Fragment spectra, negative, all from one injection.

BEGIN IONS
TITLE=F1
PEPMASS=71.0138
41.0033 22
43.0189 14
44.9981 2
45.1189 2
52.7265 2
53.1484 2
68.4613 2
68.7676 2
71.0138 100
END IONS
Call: Ion C3H3O2-, likely [M-H]- of C3H4O2; structure open. Retention 1.2 min. CE 30.
Annotated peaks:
41.0033 C2HO-
43.0189 C2H3O-
44.9981 CHO2-
71.0138 precursor
Ranked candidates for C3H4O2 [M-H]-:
Acrylic acid, C=CC(=O)O (0.36)
not listed (0.64)

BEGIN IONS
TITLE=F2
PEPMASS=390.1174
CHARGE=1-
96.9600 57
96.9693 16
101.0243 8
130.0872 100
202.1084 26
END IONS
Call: By mass alone: 130.0872 C6H12NO2-, 101.0243 C4H5O3-. Formula: undetermined. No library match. Retention 1.2 min. CE 30.

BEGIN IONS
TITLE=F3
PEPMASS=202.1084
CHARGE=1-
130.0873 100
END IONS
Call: Ion C9H16NO4-, likely [M-H]- of C9H17NO4; structure open. Likely class: Carboxylic acids and derivatives. A better scan would help confirm this. Retention 1.2 min. CE 30.
Annotated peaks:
130.0873 C6H12NO2-
Ranked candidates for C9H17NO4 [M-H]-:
2-(2-carboxyethylamino)-4-methylpentanoic acid, CC(C)CC(NCCC(=O)O)C(=O)O (0.09)
2-(2-carboxyethylamino)-3-methylpentanoic acid, CCC(C)C(NCCC(=O)O)C(=O)O (0.04)
not listed (0.87)

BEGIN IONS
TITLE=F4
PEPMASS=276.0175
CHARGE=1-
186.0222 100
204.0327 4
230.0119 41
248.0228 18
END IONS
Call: Tentative composition C9H10NO7S-. Retention 1.2 min. CE 30.
Annotated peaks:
186.0222 C7H8NO3S-
204.0327 C7H10NO4S-
230.0119 C8H8NO5S-
248.0228 C8H10NO6S-

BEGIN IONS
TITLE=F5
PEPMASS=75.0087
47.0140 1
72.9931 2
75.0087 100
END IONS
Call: The ion is C2H3O3-. May be an in-source fragment. Retention 1.2 min. CE 30.

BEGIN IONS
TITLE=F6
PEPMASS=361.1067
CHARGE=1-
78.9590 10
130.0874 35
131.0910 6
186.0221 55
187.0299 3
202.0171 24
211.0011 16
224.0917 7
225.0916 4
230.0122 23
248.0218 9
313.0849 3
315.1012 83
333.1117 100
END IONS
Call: Neutral losses: CO to 333.1117, CH2O2 to 315.1012. By mass alone: 130.0874 C6H12NO2-. Formula: undetermined. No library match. Retention 1.2 min. CE 30.

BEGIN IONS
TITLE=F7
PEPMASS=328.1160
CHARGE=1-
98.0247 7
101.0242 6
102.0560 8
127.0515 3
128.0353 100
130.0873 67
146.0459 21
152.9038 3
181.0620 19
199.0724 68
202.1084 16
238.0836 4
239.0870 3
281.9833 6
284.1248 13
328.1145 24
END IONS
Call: Tentative composition C13H18N3O7-. Retention 1.2 min. CE 30.
Annotated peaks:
98.0247 C4H4NO2-
101.0242 C4H5O3-
102.0560 C4H8NO2-
128.0353 C5H6NO3-
130.0873 C6H12NO2-
146.0459 C5H8NO4-
181.0620 C8H9N2O3-
199.0724 C8H11N2O4-
202.1084 C9H16NO4-
238.0836 C10H12N3O4-
284.1248 C12H18N3O5-
328.1145 precursor

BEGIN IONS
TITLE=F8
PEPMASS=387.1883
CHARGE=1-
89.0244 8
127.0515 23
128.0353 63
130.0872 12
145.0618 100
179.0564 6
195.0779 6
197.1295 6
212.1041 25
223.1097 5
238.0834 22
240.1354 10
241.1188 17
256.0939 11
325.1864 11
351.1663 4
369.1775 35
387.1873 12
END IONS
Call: [M-H]- of C16H28N4O7; a weak lead is Leu-Gln-Glu, CC(C)CC(N)C(=O)NC(CCC(N)=O)C(=O)NC(CCC(=O)O)C(=O)O or something close to it. Retention 1.2 min. CE 30.
Annotated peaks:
89.0244 C3H5O3-
127.0515 C5H7N2O2-
128.0353 C5H6NO3-
130.0872 C6H12NO2-
145.0618 C5H9N2O3-
179.0564 C6H11O6-
195.0779 C9H11N2O3-
197.1295 C10H17N2O2-
212.1041 C9H14N3O3-
223.1097 C11H15N2O3-
238.0834 C10H12N3O4-
240.1354 C11H18N3O3-
241.1188 C11H17N2O4-
256.0939 C10H14N3O5-
369.1775 C16H25N4O6-
387.1873 precursor

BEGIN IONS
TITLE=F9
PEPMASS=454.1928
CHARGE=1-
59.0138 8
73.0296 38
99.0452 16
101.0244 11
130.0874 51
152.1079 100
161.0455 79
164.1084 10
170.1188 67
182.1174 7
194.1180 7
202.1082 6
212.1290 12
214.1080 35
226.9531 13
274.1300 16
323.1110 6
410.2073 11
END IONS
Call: Ion C18H32NO12-, likely [M-H]- of C18H33NO12; structure open. Retention 1.2 min. CE 30.
Annotated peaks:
59.0138 C2H3O2-
73.0296 C3H5O2-
99.0452 C5H7O2-
101.0244 C4H5O3-
130.0874 C6H12NO2-
152.1079 C9H14NO-
161.0455 C6H9O5-
164.1084 C10H14NO-
170.1188 C9H16NO2-
194.1180 C11H16NO2-
202.1082 C9H16NO4-
212.1290 C11H18NO3-
214.1080 C10H16NO4-
274.1300 C12H20NO6-

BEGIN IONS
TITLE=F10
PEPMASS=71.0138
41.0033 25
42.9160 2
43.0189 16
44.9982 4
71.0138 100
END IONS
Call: The ion is C3H3O2-. May be an in-source fragment. Retention 1.2 min. CE 30.
Annotated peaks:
41.0033 C2HO-
43.0189 C2H3O-
44.9982 CHO2-
71.0138 precursor

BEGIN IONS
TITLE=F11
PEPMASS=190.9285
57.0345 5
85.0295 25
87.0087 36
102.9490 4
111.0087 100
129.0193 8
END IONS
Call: Formula: undetermined. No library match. The spectrum may be mixed. Retention 1.3 min. CE 30.

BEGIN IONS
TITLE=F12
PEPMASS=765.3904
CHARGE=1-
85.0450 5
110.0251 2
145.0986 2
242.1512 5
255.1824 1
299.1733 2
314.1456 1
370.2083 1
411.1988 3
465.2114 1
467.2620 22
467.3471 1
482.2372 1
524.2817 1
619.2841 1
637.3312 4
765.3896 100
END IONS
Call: Ion C33H53N10O11-, likely [M-H]- of C33H54N10O11; structure open. Retention 1.3 min. CE 30.
Annotated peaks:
110.0251 C5H4NO2-
145.0986 C6H13N2O2-
242.1512 C11H20N3O3-
255.1824 C12H23N4O2-
314.1456 C11H24NO9-
370.2083 C15H32NO9-
524.2817 C22H42N3O11-
619.2841 C27H39N8O9-
637.3312 C28H45N8O9-
765.3896 precursor

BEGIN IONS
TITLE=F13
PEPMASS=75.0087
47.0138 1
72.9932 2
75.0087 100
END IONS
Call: The ion is C2H3O3-. May be an in-source fragment. Retention 1.3 min. CE 30.

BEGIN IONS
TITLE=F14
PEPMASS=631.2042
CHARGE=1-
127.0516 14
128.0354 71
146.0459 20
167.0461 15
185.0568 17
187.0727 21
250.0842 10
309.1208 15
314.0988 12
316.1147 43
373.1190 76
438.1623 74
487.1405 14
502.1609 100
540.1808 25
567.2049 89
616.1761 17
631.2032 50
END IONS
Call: Ion C24H35N6O12S-, likely [M-H]- of C24H36N6O12S; structure open. Retention 1.3 min. CE 30.
Annotated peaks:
127.0516 C5H7N2O2-
128.0354 C5H6NO3-
146.0459 C5H8NO4-
167.0461 C7H7N2O3-
185.0568 C7H9N2O4-
187.0727 C7H11N2O4-
250.0842 C11H12N3O4-
309.1208 C13H17N4O5-
314.0988 C12H16N3O7-
316.1147 C12H18N3O7-
502.1609 C19H28N5O9S-
540.1808 C21H28N6O11-•
567.2049 C23H31N6O11-
631.2032 precursor
Ranked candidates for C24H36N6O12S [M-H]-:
CS(=O)CCC(NC(=O)CNC(=O)C1CCC(=O)N1)C(=O)N1CC(O)CC1C(=O)NCC(=O)NC(CCC(=O)O)C(=O)O (in silico) (0.14)
not listed (0.86)

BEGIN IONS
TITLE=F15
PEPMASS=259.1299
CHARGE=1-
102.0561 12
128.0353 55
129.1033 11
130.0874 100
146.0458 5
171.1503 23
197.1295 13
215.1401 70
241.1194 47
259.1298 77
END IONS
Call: [M-H]- of C11H20N2O5; a weak lead is Leu-Glu, CC(C)CC(N)C(=O)NC(CCC(=O)O)C(=O)O or something close to it. Likely class: Carboxylic acids and derivatives. Retention 1.3 min. CE 30.
Annotated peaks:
102.0561 C4H8NO2-
128.0353 C5H6NO3-
129.1033 C6H13N2O-
130.0874 C6H12NO2-
146.0458 C5H8NO4-
171.1503 C9H19N2O-
197.1295 C10H17N2O2-
215.1401 C10H19N2O3-
241.1194 C11H17N2O4-
259.1298 precursor
Ranked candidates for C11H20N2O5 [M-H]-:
Leu-Glu, CC(C)CC(N)C(=O)NC(CCC(=O)O)C(=O)O (0.10)
Isoleucylglutamate, CCC(C)C(N)C(=O)NC(CCC(=O)O)C(=O)O (0.07)
not listed (0.83)

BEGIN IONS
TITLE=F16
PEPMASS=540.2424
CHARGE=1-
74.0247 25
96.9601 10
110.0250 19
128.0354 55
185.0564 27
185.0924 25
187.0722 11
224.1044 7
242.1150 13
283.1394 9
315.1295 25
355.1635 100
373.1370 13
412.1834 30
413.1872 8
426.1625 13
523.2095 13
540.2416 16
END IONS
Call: By mass alone: 128.0354 C5H6NO3-, 110.0250 C5H4NO2-, 74.0247 C2H4NO2-. Possible markers: 74.0247 (glycinate). Formula: undetermined. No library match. Retention 1.3 min. CE 30.

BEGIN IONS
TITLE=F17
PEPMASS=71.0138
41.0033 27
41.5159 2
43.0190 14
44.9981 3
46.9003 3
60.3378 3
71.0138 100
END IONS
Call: Ion C3H3O2-, likely [M-H]- of C3H4O2; structure open. Retention 1.3 min. CE 30.
Annotated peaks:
41.0033 C2HO-
43.0190 C2H3O-
44.9981 CHO2-
71.0138 precursor
Ranked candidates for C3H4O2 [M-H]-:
Acrylic acid, C=CC(=O)O (0.36)
not listed (0.64)

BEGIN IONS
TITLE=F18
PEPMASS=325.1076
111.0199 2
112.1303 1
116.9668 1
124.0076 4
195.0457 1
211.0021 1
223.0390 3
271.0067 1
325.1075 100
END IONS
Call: Likely CC(C)(CO)C(O)C(=O)NCCC(=O)NCCS(=O)(=O)O (C11H22N2O7S, [M-H]-). Likely class: Carboxylic acids and derivatives. Retention 1.3 min. CE 30.
Annotated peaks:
111.0199 C4H3N2O2-
124.0076 C2H6NO3S- taurine
211.0021 C4H7N2O6S-
223.0390 C6H11N2O5S- (piece *C(=O)NCCC(=O)NCCS(=O)(=O)O)
325.1075 precursor
Ranked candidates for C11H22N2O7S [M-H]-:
CC(C)(CO)C(O)C(=O)NCCC(=O)NCCS(=O)(=O)O (0.77)
not listed (0.23)

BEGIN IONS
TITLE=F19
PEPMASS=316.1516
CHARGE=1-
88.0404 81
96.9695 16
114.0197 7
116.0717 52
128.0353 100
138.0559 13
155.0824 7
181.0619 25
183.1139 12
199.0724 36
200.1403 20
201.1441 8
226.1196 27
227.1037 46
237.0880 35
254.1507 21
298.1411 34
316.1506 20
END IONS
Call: [M-H]- of C13H23N3O6; a weak lead is Val-Glu-Ala, CC(NC(=O)C(CCC(=O)O)NC(=O)C(N)C(C)C)C(=O)O or something close to it. Retention 1.3 min. CE 30.
Annotated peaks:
88.0404 C3H6NO2-
114.0197 C4H4NO3-
116.0717 C5H10NO2-
128.0353 C5H6NO3-
138.0559 C7H8NO2-
155.0824 C7H11N2O2-
181.0619 C8H9N2O3-
183.1139 C9H15N2O2-
199.0724 C8H11N2O4-
200.1403 C9H18N3O2-
226.1196 C10H16N3O3-
227.1037 C10H15N2O4-
237.0880 C11H13N2O4-
254.1507 C12H20N3O3-
298.1411 C13H20N3O5-
316.1506 precursor
Ranked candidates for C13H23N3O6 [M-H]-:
Val-Glu-Ala, CC(NC(=O)C(CCC(=O)O)NC(=O)C(N)C(C)C)C(=O)O (0.37)
not listed (0.63)

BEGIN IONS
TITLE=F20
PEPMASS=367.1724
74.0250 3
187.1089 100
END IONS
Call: Tentative composition C14H27N2O9-. Another ion of the same compound would help confirm this. Retention 1.3 min. CE 30.
Annotated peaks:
187.1089 C8H15N2O3-

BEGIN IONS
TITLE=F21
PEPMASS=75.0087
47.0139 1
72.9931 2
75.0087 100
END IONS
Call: The ion is C2H3O3-. May be an in-source fragment. Retention 1.3 min. CE 30.

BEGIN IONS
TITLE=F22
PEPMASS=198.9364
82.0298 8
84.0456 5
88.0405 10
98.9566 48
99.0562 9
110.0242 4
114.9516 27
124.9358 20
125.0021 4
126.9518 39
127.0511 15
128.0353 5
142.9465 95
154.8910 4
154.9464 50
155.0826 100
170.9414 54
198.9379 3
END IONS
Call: Reads as inorganic or metal-containing ion. A better scan would help confirm this. The spectrum may be mixed. Retention 1.4 min. CE 30.

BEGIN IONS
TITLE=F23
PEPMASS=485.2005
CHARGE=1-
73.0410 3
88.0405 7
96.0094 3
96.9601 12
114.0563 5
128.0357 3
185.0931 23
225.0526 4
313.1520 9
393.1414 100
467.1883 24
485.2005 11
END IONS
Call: By mass alone: 88.0405 C3H6NO2-. Formula: undetermined. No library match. Retention 1.4 min. CE 30.

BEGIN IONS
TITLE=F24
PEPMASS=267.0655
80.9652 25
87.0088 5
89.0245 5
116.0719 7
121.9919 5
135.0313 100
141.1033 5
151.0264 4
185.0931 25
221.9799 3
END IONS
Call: By mass alone: 141.1033 C7H13N2O-, 135.0313 C5H3N4O-, 116.0719 C5H10NO2-. Formula candidates: C10H12N4O3P- (55% of fragment height). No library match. Retention 1.4 min. CE 30.

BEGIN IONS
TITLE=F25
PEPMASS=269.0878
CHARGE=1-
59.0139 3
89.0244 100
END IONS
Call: The ion is C9H17O9-. Retention 1.4 min. CE 30.
Annotated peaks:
89.0244 C3H5O3-

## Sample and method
Sample origin: Lacticaseibacillus casei
MS platform: Thermo Orbitrap Exploris 120
Time: 2 hours
Genotype: evolved strain
Treatment: hydrogen peroxide oxidative stress
Method: negative ion mode, reversed phase
Material: bacterial cells
Medium: MRS
Dose: 1.5 mM
Dataset: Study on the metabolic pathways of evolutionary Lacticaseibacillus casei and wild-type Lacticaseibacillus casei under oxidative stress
